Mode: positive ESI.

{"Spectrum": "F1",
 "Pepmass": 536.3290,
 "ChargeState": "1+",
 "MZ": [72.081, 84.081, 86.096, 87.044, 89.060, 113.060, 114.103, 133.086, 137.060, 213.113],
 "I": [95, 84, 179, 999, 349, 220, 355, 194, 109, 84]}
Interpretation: C22H50NO13+; most likely C22H46O13 as [M+NH4]+. No structure assigned. (p = 0.77). Elutes at 2.6 min.
Annotated peaks: 87.044 = C4H7O2+ | 89.060 = C4H9O2+ | 113.060 = C6H9O2+ | 133.086 = C6H13O3+ | 137.060 = C8H9O2+ | 213.113 = C11H17O4+

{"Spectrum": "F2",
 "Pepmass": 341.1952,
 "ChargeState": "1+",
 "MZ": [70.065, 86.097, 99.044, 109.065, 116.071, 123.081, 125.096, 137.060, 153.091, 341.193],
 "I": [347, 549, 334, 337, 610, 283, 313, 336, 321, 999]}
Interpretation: Small ions: 137.060 C8H9O2+, 125.096 C8H13O+, 123.081 C8H11O+, 116.071 C5H10NO2+, 109.065 C7H9O+, 99.044 C5H7O2+, 86.097 C5H12N+, 70.065 C4H8N+. Elutes at 2.7 min.

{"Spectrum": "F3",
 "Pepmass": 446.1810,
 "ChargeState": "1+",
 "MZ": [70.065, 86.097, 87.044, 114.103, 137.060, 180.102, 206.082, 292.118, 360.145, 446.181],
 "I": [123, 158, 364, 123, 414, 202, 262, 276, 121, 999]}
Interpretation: Tentative composition C23H28NO8+. (p = 0.72). Elutes at 2.7 min.
Annotated peaks: 70.065 = C4H8N+ | 86.097 = C5H12N+ | 87.044 = C4H7O2+ | 137.060 = C8H9O2+ | 180.102 = C10H14NO2+ | 206.082 = C11H12NO3+ | 292.118 = C15H18NO5+ | 360.145 = C19H22NO6+ | 446.181 = precursor

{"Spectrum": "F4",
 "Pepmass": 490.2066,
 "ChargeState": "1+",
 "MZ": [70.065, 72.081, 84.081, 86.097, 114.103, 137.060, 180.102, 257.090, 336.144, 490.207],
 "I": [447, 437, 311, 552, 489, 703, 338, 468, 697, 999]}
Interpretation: Ranked ion formulas (unconfirmed): C25H32NO9+ 0.73. Under C25H32NO9+: peaks explained: 336.144 C17H22NO6+, 180.102 C10H14NO2+, 137.060 C8H9O2+. Elutes at 2.7 min.

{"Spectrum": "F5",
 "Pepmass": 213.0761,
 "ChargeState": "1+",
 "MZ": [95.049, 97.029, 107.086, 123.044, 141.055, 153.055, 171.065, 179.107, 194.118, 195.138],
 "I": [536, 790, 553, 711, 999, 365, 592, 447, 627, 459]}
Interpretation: C10H13O5+; most likely C10H12O5 as [M+H]+. No structure assigned. (p = 0.85). Elutes at 2.8 min.
Annotated peaks: 95.049 = C6H7O+ | 97.029 = C5H5O2+ | 107.086 = C8H11+ | 123.044 = C7H7O2+ | 141.055 = C7H9O3+ | 153.055 = C8H9O3+ | 171.065 = C8H11O4+
Structure candidates for C10H12O5 [M+H]+, most likely first: Asperlin, CC(=O)OC1C=CC(=O)OC1C1OC1C: 40% | [5-(1,3-dioxolan-2-yl)furan-2-yl]methyl acetate, CC(=O)OCc1ccc(C2OCCO2)o1: 6% | not listed: 54%

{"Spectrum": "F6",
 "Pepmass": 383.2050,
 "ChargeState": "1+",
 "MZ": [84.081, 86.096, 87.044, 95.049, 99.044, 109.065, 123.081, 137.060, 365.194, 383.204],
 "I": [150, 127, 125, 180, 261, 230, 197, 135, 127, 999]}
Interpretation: Losses from the precursor: H2O to 365.194. Small ions: 137.060 C8H9O2+, 123.081 C8H11O+, 109.065 C7H9O+, 99.044 C5H7O2+, 95.049 C6H7O+, 87.044 C4H7O2+, 86.096 C5H12N+, 84.081 C5H10N+. Elutes at 2.9 min.

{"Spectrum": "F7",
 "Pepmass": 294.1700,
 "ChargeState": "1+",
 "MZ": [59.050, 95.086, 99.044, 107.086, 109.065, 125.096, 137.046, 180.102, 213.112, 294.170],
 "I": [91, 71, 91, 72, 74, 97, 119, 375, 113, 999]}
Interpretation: Tentative composition C16H24NO4+. (p = 0.83). Elutes at 2.9 min.
Annotated peaks: 59.050 = C3H7O+ | 95.086 = C7H11+ | 99.044 = C5H7O2+ | 107.086 = C8H11+ | 109.065 = C7H9O+ | 125.096 = C8H13O+ | 180.102 = C10H14NO2+ | 213.112 = C11H17O4+ | 294.170 = precursor

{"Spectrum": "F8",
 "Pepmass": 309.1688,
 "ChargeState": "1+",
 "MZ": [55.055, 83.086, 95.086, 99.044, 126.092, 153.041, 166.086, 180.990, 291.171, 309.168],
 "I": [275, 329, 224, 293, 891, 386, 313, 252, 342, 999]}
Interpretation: Small ions: 126.092 C7H12NO+, 99.044 C5H7O2+, 95.086 C7H11+, 83.086 C6H11+, 55.055 C4H7+. Elutes at 3.0 min.

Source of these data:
Organism: Homo sapiens
Mass spectrometer: Q Exactive
Study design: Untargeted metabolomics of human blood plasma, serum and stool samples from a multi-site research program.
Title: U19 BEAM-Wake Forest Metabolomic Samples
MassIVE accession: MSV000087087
